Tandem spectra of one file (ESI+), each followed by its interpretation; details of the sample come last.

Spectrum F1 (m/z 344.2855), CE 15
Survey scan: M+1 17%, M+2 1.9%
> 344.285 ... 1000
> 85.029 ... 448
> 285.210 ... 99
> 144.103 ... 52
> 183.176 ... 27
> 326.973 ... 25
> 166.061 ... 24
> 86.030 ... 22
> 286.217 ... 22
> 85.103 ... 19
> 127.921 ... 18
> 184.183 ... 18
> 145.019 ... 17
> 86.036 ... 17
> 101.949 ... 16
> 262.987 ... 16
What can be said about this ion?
Precursor loses C3H9N to 285.210. Small ions: 144.103 C7H14NO2+, 85.029 C4H5O2+. tR 25 s.

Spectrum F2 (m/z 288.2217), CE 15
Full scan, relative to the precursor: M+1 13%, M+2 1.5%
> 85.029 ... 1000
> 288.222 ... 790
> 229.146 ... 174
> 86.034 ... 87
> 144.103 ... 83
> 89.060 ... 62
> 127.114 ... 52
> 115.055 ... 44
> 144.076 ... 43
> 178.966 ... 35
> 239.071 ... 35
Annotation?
Precursor loses C3H9N to 229.146. Small ions: 85.029 C4H5O2+. tR 25 s.

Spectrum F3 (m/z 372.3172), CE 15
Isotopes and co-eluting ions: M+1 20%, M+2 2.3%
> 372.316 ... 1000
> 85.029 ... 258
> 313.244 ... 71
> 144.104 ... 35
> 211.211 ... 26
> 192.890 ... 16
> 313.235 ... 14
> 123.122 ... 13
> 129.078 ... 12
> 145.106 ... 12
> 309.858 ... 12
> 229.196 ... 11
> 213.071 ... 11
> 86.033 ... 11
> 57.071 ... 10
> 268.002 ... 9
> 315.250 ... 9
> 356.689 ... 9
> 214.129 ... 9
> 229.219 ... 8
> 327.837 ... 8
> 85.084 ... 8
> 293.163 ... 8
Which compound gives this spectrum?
Precursor loses C3H9N to 313.244. Small ions: 85.029 C4H5O2+. tR 26 s.

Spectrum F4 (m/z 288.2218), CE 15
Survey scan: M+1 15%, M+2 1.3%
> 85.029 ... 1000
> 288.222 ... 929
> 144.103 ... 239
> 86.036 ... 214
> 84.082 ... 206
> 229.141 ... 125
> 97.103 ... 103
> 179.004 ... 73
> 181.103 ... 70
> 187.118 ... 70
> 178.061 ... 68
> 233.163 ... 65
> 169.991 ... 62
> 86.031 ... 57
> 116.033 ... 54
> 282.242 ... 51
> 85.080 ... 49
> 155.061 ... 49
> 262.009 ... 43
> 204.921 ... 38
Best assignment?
Small ions: 97.103 C7H13+, 85.029 C4H5O2+, 84.082 C5H10N+. tR 27 s.

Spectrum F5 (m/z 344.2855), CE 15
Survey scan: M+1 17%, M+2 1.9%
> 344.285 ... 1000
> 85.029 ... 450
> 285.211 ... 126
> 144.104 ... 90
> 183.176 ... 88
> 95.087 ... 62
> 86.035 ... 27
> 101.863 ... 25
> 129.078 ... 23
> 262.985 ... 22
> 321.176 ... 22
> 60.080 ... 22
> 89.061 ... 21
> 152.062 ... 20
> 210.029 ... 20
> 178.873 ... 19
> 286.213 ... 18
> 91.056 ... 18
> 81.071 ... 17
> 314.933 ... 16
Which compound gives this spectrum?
Precursor loses C3H9N to 285.211. Small ions: 95.087 C7H11+, 85.029 C4H5O2+. tR 26 s.

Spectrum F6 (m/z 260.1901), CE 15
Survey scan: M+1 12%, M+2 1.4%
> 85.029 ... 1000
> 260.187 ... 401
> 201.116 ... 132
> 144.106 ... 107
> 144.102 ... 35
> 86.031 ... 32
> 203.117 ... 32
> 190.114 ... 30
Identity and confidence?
Precursor loses C3H9N to 201.116. tR 25 s.

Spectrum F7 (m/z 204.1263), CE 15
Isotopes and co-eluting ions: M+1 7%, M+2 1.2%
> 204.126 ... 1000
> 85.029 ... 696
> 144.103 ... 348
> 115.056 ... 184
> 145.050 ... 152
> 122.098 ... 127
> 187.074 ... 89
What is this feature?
Precursor loses C2H4O2 to 144.103. tR 29 s.

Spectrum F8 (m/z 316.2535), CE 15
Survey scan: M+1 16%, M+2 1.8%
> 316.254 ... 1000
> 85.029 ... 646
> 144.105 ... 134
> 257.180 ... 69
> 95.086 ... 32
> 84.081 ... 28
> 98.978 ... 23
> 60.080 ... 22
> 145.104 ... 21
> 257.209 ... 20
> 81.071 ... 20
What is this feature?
Precursor loses C3H9N to 257.180. Small ions: 95.086 C7H11+, 85.029 C4H5O2+. tR 25 s.

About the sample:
Acquired on: Waters SYNAPT G2-S
